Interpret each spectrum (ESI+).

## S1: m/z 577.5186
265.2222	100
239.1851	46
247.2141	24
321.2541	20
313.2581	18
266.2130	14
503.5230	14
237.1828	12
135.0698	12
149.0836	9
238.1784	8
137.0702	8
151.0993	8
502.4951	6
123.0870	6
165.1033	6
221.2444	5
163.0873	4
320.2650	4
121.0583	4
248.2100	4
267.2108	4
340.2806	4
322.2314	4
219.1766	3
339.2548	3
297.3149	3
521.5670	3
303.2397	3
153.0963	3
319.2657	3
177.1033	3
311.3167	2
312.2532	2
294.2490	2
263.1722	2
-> The ion is C37H69O4+. A better scan would help confirm this. It comes off at 4208 s.

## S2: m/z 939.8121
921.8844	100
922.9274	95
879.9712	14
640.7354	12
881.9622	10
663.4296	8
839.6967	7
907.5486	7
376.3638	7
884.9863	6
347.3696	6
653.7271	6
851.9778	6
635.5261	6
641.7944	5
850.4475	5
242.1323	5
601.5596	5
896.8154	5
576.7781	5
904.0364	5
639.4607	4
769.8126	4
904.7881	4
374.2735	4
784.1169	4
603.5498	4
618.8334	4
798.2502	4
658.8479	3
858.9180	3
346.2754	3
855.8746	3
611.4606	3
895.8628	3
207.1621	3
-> Tentative composition C59H107N2O6+. This ion alone may not settle the call. It comes off at 4180 s.

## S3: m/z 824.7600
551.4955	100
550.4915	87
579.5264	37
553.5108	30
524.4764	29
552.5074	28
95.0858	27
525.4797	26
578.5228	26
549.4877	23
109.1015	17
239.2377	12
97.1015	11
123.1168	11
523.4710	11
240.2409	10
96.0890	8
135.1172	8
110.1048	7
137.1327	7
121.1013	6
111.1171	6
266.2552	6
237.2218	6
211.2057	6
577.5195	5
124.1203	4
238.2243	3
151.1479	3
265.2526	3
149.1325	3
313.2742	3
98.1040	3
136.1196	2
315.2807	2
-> Low-mass fragments fit 137.1327 C10H17+, 135.1172 C10H15+, 123.1168 C9H15+, 121.1013 C9H13+, 111.1171 C8H15+, 109.1015 C8H13+, 97.1015 C7H13+, 95.0858 C7H11+. No confident formula. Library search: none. It comes off at 4210 s.

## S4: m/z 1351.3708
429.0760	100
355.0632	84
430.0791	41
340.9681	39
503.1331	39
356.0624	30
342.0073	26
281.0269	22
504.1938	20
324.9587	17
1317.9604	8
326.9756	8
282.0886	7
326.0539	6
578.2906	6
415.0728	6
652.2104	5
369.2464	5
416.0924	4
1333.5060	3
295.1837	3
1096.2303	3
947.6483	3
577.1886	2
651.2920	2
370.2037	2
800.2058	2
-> Likely siloxane background ion. A better scan would help confirm this. Estimated probability 0.93. It comes off at 4205 s.

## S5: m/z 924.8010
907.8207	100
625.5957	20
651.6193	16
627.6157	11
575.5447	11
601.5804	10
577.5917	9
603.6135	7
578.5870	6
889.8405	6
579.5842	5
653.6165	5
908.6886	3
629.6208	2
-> The ion is C59H106NO6+. A better scan would help confirm this. Some main peaks are unassigned, so the spectrum may be mixed. It comes off at 4198 s.

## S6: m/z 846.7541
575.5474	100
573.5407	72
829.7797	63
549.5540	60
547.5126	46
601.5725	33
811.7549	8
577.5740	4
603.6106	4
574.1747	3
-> Tentative composition C53H100NO6+. A better scan would help confirm this. It comes off at 4166 s.

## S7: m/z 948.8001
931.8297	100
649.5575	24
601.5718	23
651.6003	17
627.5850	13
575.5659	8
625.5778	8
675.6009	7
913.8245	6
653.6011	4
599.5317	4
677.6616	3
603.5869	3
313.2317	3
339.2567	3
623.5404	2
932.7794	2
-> Tentative composition C59H107NNaO6+. This ion alone may not settle the call. Some main peaks are unassigned, so the spectrum may be mixed. It comes off at 4173 s.

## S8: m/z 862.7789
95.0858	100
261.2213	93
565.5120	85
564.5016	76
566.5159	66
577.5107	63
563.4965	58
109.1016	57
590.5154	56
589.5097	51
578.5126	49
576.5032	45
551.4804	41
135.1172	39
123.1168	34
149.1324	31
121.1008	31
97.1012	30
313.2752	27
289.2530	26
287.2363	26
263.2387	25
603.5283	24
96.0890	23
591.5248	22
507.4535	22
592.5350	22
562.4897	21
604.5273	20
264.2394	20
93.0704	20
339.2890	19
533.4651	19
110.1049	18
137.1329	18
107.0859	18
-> Low-mass fragments fit 149.1324 C11H17+, 137.1329 C10H17+, 135.1172 C10H15+, 123.1168 C9H15+, 121.1008 C9H13+, 109.1016 C8H13+, 107.0859 C8H11+, 97.1012 C7H13+, 95.0858 C7H11+, 93.0704 C7H9+. No confident formula. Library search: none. It comes off at 4199 s.

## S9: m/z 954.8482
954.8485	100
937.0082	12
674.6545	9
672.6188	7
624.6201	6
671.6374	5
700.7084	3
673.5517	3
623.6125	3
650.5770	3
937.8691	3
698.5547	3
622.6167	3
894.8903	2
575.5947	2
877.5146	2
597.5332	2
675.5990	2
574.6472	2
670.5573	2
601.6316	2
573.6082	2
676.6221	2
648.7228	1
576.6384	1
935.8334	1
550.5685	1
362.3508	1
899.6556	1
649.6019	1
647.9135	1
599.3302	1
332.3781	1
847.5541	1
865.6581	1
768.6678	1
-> Tentative composition C61H112NO6+. It comes off at 4172 s.

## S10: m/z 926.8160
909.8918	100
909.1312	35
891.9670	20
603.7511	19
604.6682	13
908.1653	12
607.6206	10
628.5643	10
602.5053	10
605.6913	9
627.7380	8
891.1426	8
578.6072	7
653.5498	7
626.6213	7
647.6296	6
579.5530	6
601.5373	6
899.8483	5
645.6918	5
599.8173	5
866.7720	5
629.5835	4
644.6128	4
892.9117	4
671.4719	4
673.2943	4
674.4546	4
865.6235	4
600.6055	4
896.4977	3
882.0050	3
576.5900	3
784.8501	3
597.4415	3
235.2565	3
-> Tentative composition C59H108NO6+. It comes off at 4176 s.

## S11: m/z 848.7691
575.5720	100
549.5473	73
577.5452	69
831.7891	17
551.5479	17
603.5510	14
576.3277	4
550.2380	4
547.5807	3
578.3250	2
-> Tentative composition C53H102NO6+. A better scan would help confirm this. It comes off at 4210 s.

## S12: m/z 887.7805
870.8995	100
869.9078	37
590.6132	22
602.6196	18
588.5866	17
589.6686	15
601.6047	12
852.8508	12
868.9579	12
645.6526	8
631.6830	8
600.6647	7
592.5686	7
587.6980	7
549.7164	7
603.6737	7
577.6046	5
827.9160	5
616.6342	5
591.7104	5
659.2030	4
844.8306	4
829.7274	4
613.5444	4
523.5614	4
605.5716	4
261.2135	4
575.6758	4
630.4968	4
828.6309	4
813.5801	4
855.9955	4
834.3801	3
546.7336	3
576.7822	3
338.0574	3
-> Tentative composition C55H103N2O6+. This ion alone may not settle the call. It comes off at 4158 s.

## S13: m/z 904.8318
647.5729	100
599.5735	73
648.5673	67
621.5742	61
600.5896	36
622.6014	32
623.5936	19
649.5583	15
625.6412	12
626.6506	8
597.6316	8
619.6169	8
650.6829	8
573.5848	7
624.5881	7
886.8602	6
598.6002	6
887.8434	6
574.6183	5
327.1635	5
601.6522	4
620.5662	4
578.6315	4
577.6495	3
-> Tentative composition C57H110NO6+. It comes off at 4202 s.

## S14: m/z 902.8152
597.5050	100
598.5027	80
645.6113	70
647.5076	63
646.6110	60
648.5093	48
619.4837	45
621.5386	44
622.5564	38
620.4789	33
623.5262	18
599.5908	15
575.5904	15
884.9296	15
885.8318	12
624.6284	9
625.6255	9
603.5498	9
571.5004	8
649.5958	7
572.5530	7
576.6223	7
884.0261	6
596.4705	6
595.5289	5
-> Tentative composition C57H108NO6+. It comes off at 4158 s.

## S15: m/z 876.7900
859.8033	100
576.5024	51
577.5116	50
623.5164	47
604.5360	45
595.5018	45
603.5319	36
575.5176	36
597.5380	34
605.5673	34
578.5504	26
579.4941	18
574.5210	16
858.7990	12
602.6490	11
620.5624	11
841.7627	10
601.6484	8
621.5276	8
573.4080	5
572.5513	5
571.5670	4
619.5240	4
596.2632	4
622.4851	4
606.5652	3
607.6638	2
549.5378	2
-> Tentative composition C55H104NO6+. What was isolated is the M+2 isotope of that ion. It comes off at 4164 s.

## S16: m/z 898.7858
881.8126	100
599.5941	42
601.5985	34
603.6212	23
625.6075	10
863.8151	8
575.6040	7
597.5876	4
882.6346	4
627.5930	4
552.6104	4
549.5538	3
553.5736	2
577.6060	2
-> The ion is C57H104NO6+. A better scan would help confirm this. It comes off at 4192 s.

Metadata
Sample origin: Mus musculus
Instrument: LTQ Orbitrap Velos
Preparation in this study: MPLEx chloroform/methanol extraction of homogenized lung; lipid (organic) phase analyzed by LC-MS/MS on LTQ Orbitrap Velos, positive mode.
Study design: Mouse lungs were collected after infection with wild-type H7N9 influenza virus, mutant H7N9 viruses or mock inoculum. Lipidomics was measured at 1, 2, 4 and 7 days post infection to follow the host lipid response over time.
Treatment: mock infection (PBS)
Time: 2 days
Material: lung
Method: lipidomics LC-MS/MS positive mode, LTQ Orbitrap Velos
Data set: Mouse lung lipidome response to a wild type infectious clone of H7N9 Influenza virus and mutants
Keywords: omics, lipidomics, H7N9
Repository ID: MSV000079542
